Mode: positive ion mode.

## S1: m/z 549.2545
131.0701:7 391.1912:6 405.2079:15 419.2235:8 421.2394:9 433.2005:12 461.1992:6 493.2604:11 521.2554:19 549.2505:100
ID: Small ions: 131.0701 C6H11O3+. Observed at 479 s.

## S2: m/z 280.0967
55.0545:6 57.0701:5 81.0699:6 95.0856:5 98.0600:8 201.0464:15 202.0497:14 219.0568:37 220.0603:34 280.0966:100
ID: Probably not a sample metabolite as such: calcium adduct ion, CaC11H18N3O3+. (p = 0.67). Observed at 479 s.

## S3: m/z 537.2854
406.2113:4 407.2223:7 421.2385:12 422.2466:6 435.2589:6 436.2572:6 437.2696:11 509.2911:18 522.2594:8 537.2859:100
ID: Ion formula probably C33H37N4O3+. (p = 0.52). Observed at 500 s.
Assigned peaks: 406.2113 C24H28N3O3+ | 407.2223 C27H27N4+ | 421.2385 C28H29N4+ | 422.2466 C30H32NO+ | 437.2696 C29H33N4+ | 509.2911 C32H37N4O2+ (CO lost) | 537.2859 C33H37N4O3+ (precursor)

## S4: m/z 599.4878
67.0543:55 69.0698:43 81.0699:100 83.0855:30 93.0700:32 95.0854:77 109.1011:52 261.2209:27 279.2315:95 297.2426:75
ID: Ion formula probably C35H67O7+. Observed at 499 s.
Assigned peaks: 67.0543 C5H7+ | 69.0698 C5H9+ | 81.0699 C6H9+ | 83.0855 C6H11+ | 93.0700 C7H9+ | 95.0854 C7H11+ | 109.1011 C8H13+ | 261.2209 C18H29O+ | 279.2315 C18H31O2+ | 297.2426 C18H33O3+

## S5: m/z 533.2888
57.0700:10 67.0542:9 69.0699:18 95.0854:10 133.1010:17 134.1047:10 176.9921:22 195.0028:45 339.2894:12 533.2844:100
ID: Small ions: 133.1010 C10H13+, 95.0854 C7H11+, 69.0699 C5H9+, 67.0542 C5H7+, 57.0700 C4H9+. Observed at 512 s.

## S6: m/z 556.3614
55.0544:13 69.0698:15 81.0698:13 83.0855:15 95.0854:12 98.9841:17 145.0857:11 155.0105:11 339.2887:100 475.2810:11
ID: Probably LPG 20:1, C26H51O9P, as [M+NH4]+. (p = 0.77). Observed at 502 s.
Assigned peaks: 55.0544 C4H7+ | 69.0698 C5H9+ | 81.0698 C6H9+ | 83.0855 C6H11+ | 95.0854 C7H11+ | 98.9841 H4O4P+ | 145.0857 C7H13O3+ | 155.0105 C3H8O5P+ | 339.2887 C21H39O3+ | 475.2810 C24H44O7P+ (C2H11NO2 lost)

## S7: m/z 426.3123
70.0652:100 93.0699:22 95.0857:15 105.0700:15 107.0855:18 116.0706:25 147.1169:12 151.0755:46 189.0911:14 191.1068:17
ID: Formula candidates: C26H40N3O2+ 0.70. Top candidate: [M+H]+ of C26H39N3O2. Under C26H40N3O2+: peaks explained: 191.1068 C12H15O2+, 189.0911 C12H13O2+, 151.0755 C9H11O2+, 147.1169 C11H15+, 116.0706 C5H10NO2+, 107.0855 C8H11+, 105.0700 C8H9+, 95.0857 C7H11+, 93.0699 C7H9+, 70.0652 C4H8N+. Observed at 498 s.

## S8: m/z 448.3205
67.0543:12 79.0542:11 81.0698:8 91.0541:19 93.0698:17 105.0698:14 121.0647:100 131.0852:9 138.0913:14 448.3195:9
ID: Ion C28H43NNaO2+, likely [M+Na]+ of C28H43NO2; structure open. (p = 0.77). Observed at 488 s.
Assigned peaks: 67.0543 C5H7+ | 79.0542 C6H7+ | 81.0698 C6H9+ | 91.0541 C7H7+ | 93.0698 C7H9+ | 105.0698 C8H9+ | 121.0647 C8H9O+ | 131.0852 C10H11+ | 138.0913 C8H12NO+ | 448.3195 C28H43NNaO2+ (precursor)

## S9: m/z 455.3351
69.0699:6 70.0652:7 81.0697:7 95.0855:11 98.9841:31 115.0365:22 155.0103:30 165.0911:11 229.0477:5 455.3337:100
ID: Small ions: 95.0855 C7H11+, 81.0697 C6H9+, 70.0652 C4H8N+, 69.0699 C5H9+. Observed at 503 s.

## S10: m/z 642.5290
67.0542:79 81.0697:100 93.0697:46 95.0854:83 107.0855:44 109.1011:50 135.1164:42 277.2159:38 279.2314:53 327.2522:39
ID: Ion formula probably C37H72NO7+. (p = 0.52). Observed at 522 s.
Assigned peaks: 67.0542 C5H7+ | 81.0697 C6H9+ | 93.0697 C7H9+ | 95.0854 C7H11+ | 107.0855 C8H11+ | 109.1011 C8H13+ | 135.1164 C10H15+ | 277.2159 C18H29O2+ | 279.2314 C18H31O2+ | 327.2522 C19H35O4+

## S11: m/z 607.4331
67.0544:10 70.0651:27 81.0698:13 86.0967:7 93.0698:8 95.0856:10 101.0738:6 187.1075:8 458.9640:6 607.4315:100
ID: Formula candidates: C34H59N2O7+ 0.25. Small ions: 95.0856 C7H11+, 93.0698 C7H9+, 86.0967 C5H12N+, 81.0698 C6H9+, 70.0651 C4H8N+, 67.0544 C5H7+. Observed at 515 s.

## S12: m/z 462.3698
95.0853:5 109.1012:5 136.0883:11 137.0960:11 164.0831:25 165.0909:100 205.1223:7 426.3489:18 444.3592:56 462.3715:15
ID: Formula candidates: C27H48N3O3+ 0.70; C25H53NO4P+ 0.27. Top candidate: [M+H]+ of C27H47N3O3. Under C27H48N3O3+: assigned ions: 444.3592 C27H46N3O2+, 426.3489 C27H44N3O+, 205.1223 C13H17O2+, 165.0909 C10H13O2+, 137.0960 C9H13O+, 109.1012 C8H13+, 95.0853 C7H11+. Neutral losses: H2O to 444.3592, 2 H2O to 426.3489. Observed at 508 s.

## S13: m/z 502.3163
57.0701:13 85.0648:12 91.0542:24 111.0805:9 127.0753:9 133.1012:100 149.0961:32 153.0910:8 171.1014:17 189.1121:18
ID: Likely CCCc1ccc(C2OC(C(O)CO)C3OC(c4ccc(CCC)cc4)OC(CCC)C3O2)cc1 (C29H40O6, [M+NH4]+). Likely class: Benzene and substituted derivatives. (p = 0.80). Observed at 516 s.
Assigned peaks: 57.0701 C4H9+ | 85.0648 C5H9O+ | 91.0542 C7H7+ benzyl/tropylium | 111.0805 C7H11O+ | 127.0753 C7H11O2+ | 133.1012 C10H13+ | 149.0961 C10H13O+ | 153.0910 C9H13O2+ | 171.1014 C9H15O3+ | 189.1121 C9H17O4+
Candidates for C29H40O6 [M+NH4]+, with the chance of each: CCCc1ccc(C2OC(C(O)CO)C3OC(c4ccc(CCC)cc4)OC(CCC)C3O2)cc1 80% | not listed 20%

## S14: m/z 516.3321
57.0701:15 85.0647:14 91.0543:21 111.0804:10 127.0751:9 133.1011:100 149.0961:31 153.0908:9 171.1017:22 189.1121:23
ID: Ion C30H46NO6+, likely [M+NH4]+ of C30H42O6; structure open. (p = 0.75). Observed at 486 s.
Assigned peaks: 57.0701 C4H9+ | 85.0647 C5H9O+ | 91.0543 C7H7+ | 111.0804 C7H11O+ | 127.0751 C7H11O2+ | 133.1011 C10H13+ | 149.0961 C10H13O+ | 153.0908 C9H13O2+ | 171.1017 C9H15O3+ | 189.1121 C9H17O4+

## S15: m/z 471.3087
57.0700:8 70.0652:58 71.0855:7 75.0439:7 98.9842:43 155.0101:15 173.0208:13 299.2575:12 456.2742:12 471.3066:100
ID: Small ions: 75.0439 C3H7O2+, 71.0855 C5H11+, 70.0652 C4H8N+, 57.0700 C4H9+. Observed at 497 s.

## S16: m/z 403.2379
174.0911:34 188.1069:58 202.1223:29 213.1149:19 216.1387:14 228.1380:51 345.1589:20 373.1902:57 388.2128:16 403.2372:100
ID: Possibly a dimer of the ion at 202.1223. Formula candidates: C26H31N2O2+ 0.83. Top candidate: [M+H]+ of C26H30N2O2. Under C26H31N2O2+: assigned ions: 373.1902 C24H25N2O2+, 345.1589 C22H21N2O2+, 228.1380 C15H18NO+, 216.1387 C14H18NO+, 202.1223 C13H16NO+, 188.1069 C12H14NO+, 174.0911 C11H12NO+. Observed at 482 s.

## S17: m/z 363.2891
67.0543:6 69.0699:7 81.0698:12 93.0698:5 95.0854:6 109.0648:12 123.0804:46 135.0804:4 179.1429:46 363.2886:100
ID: [M+H]+ of C23H38O3; a weak lead is methyl 11-(3,4-dimethyl-5-pentylfuran-2-yl)undec-10-enoate, CCCCCc1oc(C=CCCCCCCCCC(=O)OC)c(C)c1C or something close to it. Likely class: Fatty Acyls. (p = 0.57). Observed at 512 s.
Assigned peaks: 67.0543 C5H7+ | 69.0699 C5H9+ | 81.0698 C6H9+ | 93.0698 C7H9+ | 95.0854 C7H11+ | 109.0648 C7H9O+ | 123.0804 C8H11O+ | 135.0804 C9H11O+ | 179.1429 C12H19O+ | 363.2886 C23H39O3+ (precursor)
Candidates for C23H38O3 [M+H]+, with the chance of each: methyl 11-(3,4-dimethyl-5-pentylfuran-2-yl)undec-10-enoate, CCCCCc1oc(C=CCCCCCCCCC(=O)OC)c(C)c1C 57% | not listed 43%

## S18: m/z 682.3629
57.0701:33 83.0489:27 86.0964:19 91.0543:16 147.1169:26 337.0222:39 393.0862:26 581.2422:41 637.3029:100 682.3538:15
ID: Neutral losses: C2H7N to 637.3029. Small ions: 147.1169 C11H15+, 91.0543 C7H7+, 86.0964 C5H12N+, 83.0489 C5H7O+, 57.0701 C4H9+. Observed at 509 s.

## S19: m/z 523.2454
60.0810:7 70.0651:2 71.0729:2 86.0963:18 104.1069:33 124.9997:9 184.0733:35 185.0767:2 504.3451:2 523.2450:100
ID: Small ions: 104.1069 C5H14NO+, 86.0963 C5H12N+, 70.0651 C4H8N+, 60.0810 C3H10N+. Observed at 488 s.

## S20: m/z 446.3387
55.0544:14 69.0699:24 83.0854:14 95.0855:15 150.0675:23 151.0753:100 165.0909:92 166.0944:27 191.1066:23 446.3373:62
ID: Formula candidates: C26H44N3O3+ 0.81. Top candidate: [M+H]+ of C26H43N3O3. Under C26H44N3O3+: fragment formulas: 191.1066 C12H15O2+, 165.0909 C10H13O2+, 151.0753 C9H11O2+, 95.0855 C7H11+, 83.0854 C6H11+, 69.0699 C5H9+, 55.0544 C4H7+. Observed at 519 s.

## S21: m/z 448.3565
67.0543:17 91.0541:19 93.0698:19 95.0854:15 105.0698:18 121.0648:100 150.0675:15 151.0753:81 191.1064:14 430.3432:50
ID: Formula candidates: C25H51ClNO3+ 0.21. Small ions: 121.0648 C8H9O+, 105.0698 C8H9+, 95.0854 C7H11+, 93.0698 C7H9+, 91.0541 C7H7+, 67.0543 C5H7+. Observed at 492 s.

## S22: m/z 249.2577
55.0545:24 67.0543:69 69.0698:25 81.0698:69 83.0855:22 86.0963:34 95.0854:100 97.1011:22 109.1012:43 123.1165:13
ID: Small ions: 123.1165 C9H15+, 109.1012 C8H13+, 97.1011 C7H13+, 95.0854 C7H11+, 83.0855 C6H11+, 81.0698 C6H9+, 69.0698 C5H9+, 67.0543 C5H7+, 55.0545 C4H7+. Observed at 485 s.

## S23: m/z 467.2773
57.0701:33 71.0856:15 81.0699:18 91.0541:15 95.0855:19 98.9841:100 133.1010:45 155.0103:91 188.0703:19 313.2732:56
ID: Ion formula probably C22H44O8P+. (p = 0.82). Observed at 495 s.
Assigned peaks: 57.0701 C4H9+ | 71.0856 C5H11+ | 81.0699 C6H9+ | 91.0541 C7H7+ | 95.0855 C7H11+ | 98.9841 H4O4P+ | 133.1010 C10H13+ | 155.0103 C3H8O5P+ | 313.2732 C19H37O3+

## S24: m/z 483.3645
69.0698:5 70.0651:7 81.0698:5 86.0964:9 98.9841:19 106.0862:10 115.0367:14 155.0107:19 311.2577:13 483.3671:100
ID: Small ions: 106.0862 C4H12NO2+, 86.0964 C5H12N+, 81.0698 C6H9+, 70.0651 C4H8N+, 69.0698 C5H9+. Observed at 519 s.

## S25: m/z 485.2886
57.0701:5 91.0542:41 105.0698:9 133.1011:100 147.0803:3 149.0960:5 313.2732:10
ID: Likely CCCc1ccc(C2OC(C(O)CO)C3OC(c4ccc(CCC)cc4)OC(CCC)C3O2)cc1 (C29H40O6, [M+H]+). (p = 0.86). Observed at 484 s.
Assigned peaks: 57.0701 C4H9+ | 91.0542 C7H7+ benzyl/tropylium | 105.0698 C8H9+ | 133.1011 C10H13+ | 149.0960 C10H13O+
Candidates for C29H40O6 [M+H]+, with the chance of each: CCCc1ccc(C2OC(C(O)CO)C3OC(c4ccc(CCC)cc4)OC(CCC)C3O2)cc1 86% | not listed 14%

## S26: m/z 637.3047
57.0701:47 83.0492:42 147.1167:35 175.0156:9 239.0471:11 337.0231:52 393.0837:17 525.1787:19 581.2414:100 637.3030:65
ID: Ion formula probably C33H51O8P2+. (p = 0.66). Observed at 506 s.
Assigned peaks: 57.0701 C4H9+ | 83.0492 C5H7O+ | 147.1167 C11H15+ | 175.0156 C6H8O4P+ | 239.0471 C11H12O4P+ | 337.0231 C11H15O8P2+ | 525.1787 C25H35O8P2+ | 581.2414 C29H43O8P2+ (C4H8 lost) | 637.3030 C33H51O8P2+ (precursor)

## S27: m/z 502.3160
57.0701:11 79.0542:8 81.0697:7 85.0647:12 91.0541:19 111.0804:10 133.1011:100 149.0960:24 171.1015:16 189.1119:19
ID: Likely CCCc1ccc(C2OC(C(O)CO)C3OC(c4ccc(CCC)cc4)OC(CCC)C3O2)cc1 (C29H40O6, [M+NH4]+). Likely class: Benzene and substituted derivatives. (p = 0.80). Observed at 484 s.
Assigned peaks: 57.0701 C4H9+ | 79.0542 C6H7+ | 81.0697 C6H9+ | 85.0647 C5H9O+ | 91.0541 C7H7+ benzyl/tropylium | 111.0804 C7H11O+ | 133.1011 C10H13+ | 149.0960 C10H13O+ | 171.1015 C9H15O3+ | 189.1119 C9H17O4+
Candidates for C29H40O6 [M+NH4]+, with the chance of each: CCCc1ccc(C2OC(C(O)CO)C3OC(c4ccc(CCC)cc4)OC(CCC)C3O2)cc1 80% | not listed 20%

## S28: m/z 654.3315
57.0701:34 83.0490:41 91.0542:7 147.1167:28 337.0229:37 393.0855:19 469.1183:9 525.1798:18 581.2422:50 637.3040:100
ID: Tentatively CC(C)(C)c1ccc(OP2(=O)OCC3(CO2)COP(=O)(Oc2ccc(C(C)(C)C)cc2C(C)(C)C)OC3)c(C(C)(C)C)c1 (C33H50O8P2, [M+NH4]+). (p = 0.51). Observed at 505 s.
Assigned peaks: 57.0701 C4H9+ | 83.0490 C5H7O+ | 91.0542 C7H7+ | 147.1167 C11H15+ | 337.0229 C11H15O8P2+ | 393.0855 C15H23O8P2+ | 469.1183 C21H27O8P2+ | 525.1798 C25H35O8P2+ | 581.2422 C29H43O8P2+ (C4H11N lost) | 637.3040 C33H51O8P2+ (NH3 lost)
Candidates for C33H50O8P2 [M+NH4]+, with the chance of each: CC(C)(C)c1ccc(OP2(=O)OCC3(CO2)COP(=O)(Oc2ccc(C(C)(C)C)cc2C(C)(C)C)OC3)c(C(C)(C)C)c1 51% | not listed 49%

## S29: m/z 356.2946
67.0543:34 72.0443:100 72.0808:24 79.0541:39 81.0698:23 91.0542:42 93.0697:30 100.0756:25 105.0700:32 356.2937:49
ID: A weak lead: FA 22:6 amide of dimethylamine, C24H37NO, [M+H]+. (p = 0.58). Observed at 510 s.
Assigned peaks: 67.0543 C5H7+ | 72.0443 C3H6NO+ | 72.0808 C4H10N+ | 79.0541 C6H7+ | 81.0698 C6H9+ | 91.0542 C7H7+ | 93.0697 C7H9+ | 100.0756 C5H10NO+ | 105.0700 C8H9+ | 356.2937 C24H38NO+ (precursor)

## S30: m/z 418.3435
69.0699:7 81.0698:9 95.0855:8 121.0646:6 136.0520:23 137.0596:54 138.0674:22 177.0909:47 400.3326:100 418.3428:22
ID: Formula candidates: C25H44N3O2+ 0.88. Top candidate: [M+H]+ of C25H43N3O2. Under C25H44N3O2+: main product ions: 400.3326 C25H42N3O+, 177.0909 C11H13O2+, 137.0596 C8H9O2+, 121.0646 C8H9O+, 95.0855 C7H11+, 81.0698 C6H9+, 69.0699 C5H9+. Neutral losses: H2O to 400.3326. Observed at 523 s.

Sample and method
Organism or sample type: Mus musculus
MS platform: Q Exactive
Sample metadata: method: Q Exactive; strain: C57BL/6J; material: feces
Data set: Hyperglycemic Gut Antibiotic Resilience
